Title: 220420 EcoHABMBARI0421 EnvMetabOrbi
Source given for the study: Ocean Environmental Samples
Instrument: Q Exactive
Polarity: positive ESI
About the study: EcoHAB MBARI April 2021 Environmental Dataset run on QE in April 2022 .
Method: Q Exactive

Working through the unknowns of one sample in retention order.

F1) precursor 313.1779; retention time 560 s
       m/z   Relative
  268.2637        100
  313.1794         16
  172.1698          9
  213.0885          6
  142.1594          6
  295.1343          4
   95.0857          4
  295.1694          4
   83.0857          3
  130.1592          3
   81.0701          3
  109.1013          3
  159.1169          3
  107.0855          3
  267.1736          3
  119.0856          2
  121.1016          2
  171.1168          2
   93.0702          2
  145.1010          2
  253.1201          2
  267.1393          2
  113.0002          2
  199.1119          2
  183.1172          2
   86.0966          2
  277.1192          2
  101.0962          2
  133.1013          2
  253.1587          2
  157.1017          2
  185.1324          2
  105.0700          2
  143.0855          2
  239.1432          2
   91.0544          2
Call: Tentative composition C20H25O3+. Some main peaks are unassigned, so the spectrum may be mixed.

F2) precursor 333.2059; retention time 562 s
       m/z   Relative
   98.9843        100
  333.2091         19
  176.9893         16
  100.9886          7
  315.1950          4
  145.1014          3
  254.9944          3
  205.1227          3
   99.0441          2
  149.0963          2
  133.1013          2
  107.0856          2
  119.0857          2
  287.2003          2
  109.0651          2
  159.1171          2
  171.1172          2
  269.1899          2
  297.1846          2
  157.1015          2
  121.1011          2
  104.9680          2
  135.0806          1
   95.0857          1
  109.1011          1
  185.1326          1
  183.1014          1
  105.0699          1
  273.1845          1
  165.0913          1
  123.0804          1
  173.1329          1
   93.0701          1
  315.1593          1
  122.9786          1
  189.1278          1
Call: Composition C20H29O4+; not identified further. Some main peaks are unassigned, so the spectrum may be mixed.

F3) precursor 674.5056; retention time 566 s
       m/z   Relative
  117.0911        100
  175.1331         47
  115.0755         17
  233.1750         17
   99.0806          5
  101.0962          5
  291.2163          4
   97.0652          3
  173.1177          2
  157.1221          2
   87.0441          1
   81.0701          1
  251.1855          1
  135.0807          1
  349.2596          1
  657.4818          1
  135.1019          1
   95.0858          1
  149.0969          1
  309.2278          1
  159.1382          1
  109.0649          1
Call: [M+NH4]+ of C33H68O12, probably PPG (11), CC(O)COC(C)COC(C)COC(C)COC(C)COC(C)COC(C)COC(C)COC(C)COC(C)COC(C)CO. Class: Organooxygen compounds.
Structure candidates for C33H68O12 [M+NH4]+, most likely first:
  PPG (11), CC(O)COC(C)COC(C)COC(C)COC(C)COC(C)COC(C)COC(C)COC(C)COC(C)COC(C)CO (0.71)
  not listed (0.29)
Peaks:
  291.2163: C15H31O5+
  233.1750: C12H25O4+
  175.1331: C9H19O3+
  117.0911: C6H13O2+
  115.0755: C6H11O2+
  101.0962: C6H13O+
  99.0806: C6H11O+

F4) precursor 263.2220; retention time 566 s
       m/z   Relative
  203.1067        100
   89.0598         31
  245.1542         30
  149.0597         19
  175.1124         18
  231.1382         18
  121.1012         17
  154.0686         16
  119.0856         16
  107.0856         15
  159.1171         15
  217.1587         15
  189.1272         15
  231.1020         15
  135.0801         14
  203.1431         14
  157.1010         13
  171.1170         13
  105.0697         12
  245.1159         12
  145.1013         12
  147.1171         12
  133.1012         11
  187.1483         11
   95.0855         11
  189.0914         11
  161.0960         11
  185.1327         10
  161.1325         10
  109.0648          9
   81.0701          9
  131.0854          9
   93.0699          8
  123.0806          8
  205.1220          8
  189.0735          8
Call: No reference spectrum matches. No formula scored well. By mass alone: 89.0598 C4H9O2+. Often a marker: 89.0598 (polyethylene glycol unit); isomers are possible.

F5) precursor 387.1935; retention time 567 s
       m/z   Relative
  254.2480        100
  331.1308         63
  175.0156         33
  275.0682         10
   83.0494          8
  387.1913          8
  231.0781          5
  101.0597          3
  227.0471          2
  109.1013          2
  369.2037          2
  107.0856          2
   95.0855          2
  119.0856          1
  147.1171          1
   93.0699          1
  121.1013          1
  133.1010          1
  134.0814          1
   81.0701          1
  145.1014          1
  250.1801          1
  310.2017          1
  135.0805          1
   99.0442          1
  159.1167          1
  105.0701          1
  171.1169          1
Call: Ion C21H27N2O5+, likely [M+H]+ of C21H26N2O5; structure open. Some main peaks are unassigned, so the spectrum may be mixed.

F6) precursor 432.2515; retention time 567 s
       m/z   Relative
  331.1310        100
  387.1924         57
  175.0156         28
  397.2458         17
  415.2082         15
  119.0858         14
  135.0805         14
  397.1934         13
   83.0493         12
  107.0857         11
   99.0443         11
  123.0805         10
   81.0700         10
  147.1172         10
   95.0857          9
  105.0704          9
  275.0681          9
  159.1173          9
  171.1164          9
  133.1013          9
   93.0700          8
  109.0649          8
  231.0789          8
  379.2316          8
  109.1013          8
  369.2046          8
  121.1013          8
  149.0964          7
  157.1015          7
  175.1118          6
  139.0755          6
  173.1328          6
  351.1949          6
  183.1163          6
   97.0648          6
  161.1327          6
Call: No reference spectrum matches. Candidate ion formulas, none certain: C21H39NO6P+, score 0.17. By mass alone: 173.1328 C13H17+, 161.1327 C12H17+, 159.1173 C12H15+, 157.1015 C12H13+, 149.0964 C10H13O+, 147.1172 C11H15+, 139.0755 C8H11O2+, 135.0805 C9H11O+, 133.1013 C10H13+, 123.0805 C8H11O+, 121.1013 C9H13+, 119.0858 C9H11+, 109.1013 C8H13+, 109.0649 C7H9O+, 107.0857 C8H11+, 105.0704 C8H9+, 99.0443 C5H7O2+, 97.0648 C6H9O+, 95.0857 C7H11+, 93.0700 C7H9+, 83.0493 C5H7O+, 81.0700 C6H9+.

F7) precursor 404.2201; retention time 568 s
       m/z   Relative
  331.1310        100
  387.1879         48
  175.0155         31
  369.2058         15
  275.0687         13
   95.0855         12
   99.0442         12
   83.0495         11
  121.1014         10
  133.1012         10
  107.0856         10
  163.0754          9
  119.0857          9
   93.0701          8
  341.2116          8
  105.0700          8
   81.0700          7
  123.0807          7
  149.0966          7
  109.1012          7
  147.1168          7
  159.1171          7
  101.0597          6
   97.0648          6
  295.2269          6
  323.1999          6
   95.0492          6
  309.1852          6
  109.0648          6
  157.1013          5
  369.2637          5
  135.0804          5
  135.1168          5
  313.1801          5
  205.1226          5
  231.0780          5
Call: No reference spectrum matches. No formula scored well. By mass alone: 159.1171 C12H15+, 157.1013 C12H13+, 149.0966 C10H13O+, 147.1168 C11H15+, 135.1168 C10H15+, 135.0804 C9H11O+, 133.1012 C10H13+, 123.0807 C8H11O+, 121.1014 C9H13+, 119.0857 C9H11+, 109.1012 C8H13+, 109.0648 C7H9O+, 107.0856 C8H11+, 105.0700 C8H9+, 101.0597 C5H9O2+, 99.0442 C5H7O2+, 97.0648 C6H9O+, 95.0855 C7H11+, 95.0492 C6H7O+, 93.0701 C7H9+, 83.0495 C5H7O+, 81.0700 C6H9+.

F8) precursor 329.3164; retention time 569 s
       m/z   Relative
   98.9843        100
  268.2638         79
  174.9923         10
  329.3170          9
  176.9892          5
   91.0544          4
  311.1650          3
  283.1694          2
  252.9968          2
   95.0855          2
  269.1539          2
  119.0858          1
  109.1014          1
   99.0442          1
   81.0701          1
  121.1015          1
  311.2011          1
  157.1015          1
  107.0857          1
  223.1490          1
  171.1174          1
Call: Composition C19H41N2O2+; not identified further. Some main peaks are unassigned, so the spectrum may be mixed.

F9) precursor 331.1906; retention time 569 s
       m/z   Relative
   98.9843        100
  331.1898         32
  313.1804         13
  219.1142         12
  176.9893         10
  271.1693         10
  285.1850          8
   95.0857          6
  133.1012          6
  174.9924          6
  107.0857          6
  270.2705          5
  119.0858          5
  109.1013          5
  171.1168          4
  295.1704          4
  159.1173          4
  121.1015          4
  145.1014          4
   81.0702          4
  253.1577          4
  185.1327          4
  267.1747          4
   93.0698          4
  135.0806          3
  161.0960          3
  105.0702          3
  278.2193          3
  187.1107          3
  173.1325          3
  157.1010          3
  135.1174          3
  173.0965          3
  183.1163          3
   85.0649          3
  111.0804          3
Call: Composition C20H27O4+; not identified further. Some main peaks are unassigned, so the spectrum may be mixed.

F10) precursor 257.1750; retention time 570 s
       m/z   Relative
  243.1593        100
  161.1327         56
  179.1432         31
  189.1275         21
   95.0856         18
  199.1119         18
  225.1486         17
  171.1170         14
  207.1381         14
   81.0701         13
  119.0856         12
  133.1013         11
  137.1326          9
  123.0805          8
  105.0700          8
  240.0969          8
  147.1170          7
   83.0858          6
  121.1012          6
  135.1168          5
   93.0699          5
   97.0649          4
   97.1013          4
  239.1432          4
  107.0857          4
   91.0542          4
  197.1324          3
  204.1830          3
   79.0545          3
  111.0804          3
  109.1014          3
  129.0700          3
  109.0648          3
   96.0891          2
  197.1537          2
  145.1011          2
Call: Tentatively the lipid FA 13:2;O2 methyl ester (C14H24O4, [M+H]+).
Peaks:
  243.1593: C13H23O4+ (CH2 lost)
  225.1486: C13H21O3+ (CH4O lost)
  207.1381: C13H19O2+ (CH6O2 lost)
  189.1275: C13H17O+ (CH8O3 lost)
  179.1432: C12H19O+ (C2H6O3 lost)
  171.1170: C13H15+ (CH10O4 lost)
  161.1327: C12H17+ (C2H8O4 lost)
  147.1170: C11H15+
  137.1326: C10H17+
  135.1168: C10H15+
  133.1013: C10H13+
  123.0805: C8H11O+
  121.1012: C9H13+
  119.0856: C9H11+
  105.0700: C8H9+
  97.1013: C7H13+
  97.0649: C6H9O+
  95.0856: C7H11+
  93.0699: C7H9+
  83.0858: C6H11+
  81.0701: C6H9+

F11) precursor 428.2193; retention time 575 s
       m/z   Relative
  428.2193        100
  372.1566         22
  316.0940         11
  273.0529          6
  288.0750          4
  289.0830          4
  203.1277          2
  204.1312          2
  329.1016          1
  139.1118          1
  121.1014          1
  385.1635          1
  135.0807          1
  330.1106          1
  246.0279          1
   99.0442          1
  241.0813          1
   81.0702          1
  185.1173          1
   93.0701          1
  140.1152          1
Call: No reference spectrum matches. No formula scored well. Mass differences fit C4H8 to 372.1566. By mass alone: 139.1118 C9H15O+, 121.1014 C9H13+.

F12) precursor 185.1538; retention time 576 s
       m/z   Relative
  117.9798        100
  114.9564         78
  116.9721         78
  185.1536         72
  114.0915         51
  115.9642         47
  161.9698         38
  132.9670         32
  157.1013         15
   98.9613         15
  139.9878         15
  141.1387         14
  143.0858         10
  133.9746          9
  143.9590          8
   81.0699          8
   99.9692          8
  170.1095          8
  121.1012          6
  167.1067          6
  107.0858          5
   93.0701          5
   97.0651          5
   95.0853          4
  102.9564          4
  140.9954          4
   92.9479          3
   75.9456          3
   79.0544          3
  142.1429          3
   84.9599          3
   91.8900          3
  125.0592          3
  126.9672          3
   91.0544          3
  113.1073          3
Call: Likely inorganic or metal-containing ion.

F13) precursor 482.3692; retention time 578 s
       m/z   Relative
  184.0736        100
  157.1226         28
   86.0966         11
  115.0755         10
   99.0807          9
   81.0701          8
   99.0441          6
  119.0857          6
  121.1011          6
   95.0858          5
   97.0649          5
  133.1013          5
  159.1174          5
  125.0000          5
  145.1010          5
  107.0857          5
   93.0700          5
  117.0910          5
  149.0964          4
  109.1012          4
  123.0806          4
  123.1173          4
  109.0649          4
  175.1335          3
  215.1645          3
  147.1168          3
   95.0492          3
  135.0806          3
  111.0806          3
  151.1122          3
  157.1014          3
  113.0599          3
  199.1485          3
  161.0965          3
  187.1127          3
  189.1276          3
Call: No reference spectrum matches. No formula scored well. By mass alone: 159.1174 C12H15+, 157.1226 C9H17O2+, 133.1013 C10H13+, 121.1011 C9H13+, 119.0857 C9H11+, 115.0755 C6H11O2+, 99.0807 C6H11O+, 99.0441 C5H7O2+, 97.0649 C6H9O+, 95.0858 C7H11+, 86.0966 C5H12N+, 81.0701 C6H9+.

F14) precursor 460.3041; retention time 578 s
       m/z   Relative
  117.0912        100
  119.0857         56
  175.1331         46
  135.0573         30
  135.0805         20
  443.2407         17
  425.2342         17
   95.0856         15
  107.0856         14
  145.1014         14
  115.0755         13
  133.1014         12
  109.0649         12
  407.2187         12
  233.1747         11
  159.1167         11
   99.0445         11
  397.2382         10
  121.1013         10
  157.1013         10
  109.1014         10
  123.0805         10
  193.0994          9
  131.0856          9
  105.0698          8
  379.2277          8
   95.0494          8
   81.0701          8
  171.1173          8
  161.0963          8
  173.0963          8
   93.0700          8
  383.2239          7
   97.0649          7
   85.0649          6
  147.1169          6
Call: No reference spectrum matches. No formula scored well. By mass alone: 171.1173 C13H15+, 159.1167 C12H15+, 157.1013 C12H13+, 147.1169 C11H15+, 145.1014 C11H13+, 135.0805 C9H11O+, 133.1014 C10H13+, 131.0856 C10H11+, 123.0805 C8H11O+, 121.1013 C9H13+, 119.0857 C9H11+, 117.0912 C6H13O2+, 115.0755 C6H11O2+, 109.1014 C8H13+, 109.0649 C7H9O+, 107.0856 C8H11+, 105.0698 C8H9+, 99.0445 C5H7O2+, 97.0649 C6H9O+, 95.0856 C7H11+, 95.0494 C6H7O+, 93.0700 C7H9+, 85.0649 C5H9O+, 81.0701 C6H9+.

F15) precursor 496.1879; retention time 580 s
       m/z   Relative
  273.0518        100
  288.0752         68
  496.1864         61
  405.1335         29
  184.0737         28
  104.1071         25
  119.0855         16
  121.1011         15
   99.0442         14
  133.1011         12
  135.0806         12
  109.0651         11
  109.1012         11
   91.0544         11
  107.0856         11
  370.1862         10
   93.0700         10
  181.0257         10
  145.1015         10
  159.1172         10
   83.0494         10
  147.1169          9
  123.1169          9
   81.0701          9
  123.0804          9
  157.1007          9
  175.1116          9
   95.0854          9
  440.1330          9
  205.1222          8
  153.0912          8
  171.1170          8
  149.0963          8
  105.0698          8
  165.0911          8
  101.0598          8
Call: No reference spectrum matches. Candidate ion formulas, none certain: C27H31NO6P+, score 0.14. By mass alone: 171.1170 C13H15+, 159.1172 C12H15+, 153.0912 C9H13O2+, 149.0963 C10H13O+, 147.1169 C11H15+, 145.1015 C11H13+, 135.0806 C9H11O+, 133.1011 C10H13+, 123.1169 C9H15+, 123.0804 C8H11O+, 121.1011 C9H13+, 119.0855 C9H11+, 109.1012 C8H13+, 109.0651 C7H9O+, 107.0856 C8H11+, 105.0698 C8H9+, 104.1071 C5H14NO+, 101.0598 C5H9O2+, 99.0442 C5H7O2+, 95.0854 C7H11+, 93.0700 C7H9+, 91.0544 C7H7+, 83.0494 C5H7O+, 81.0701 C6H9+. Often a marker: 104.1071 (choline); isomers are possible.
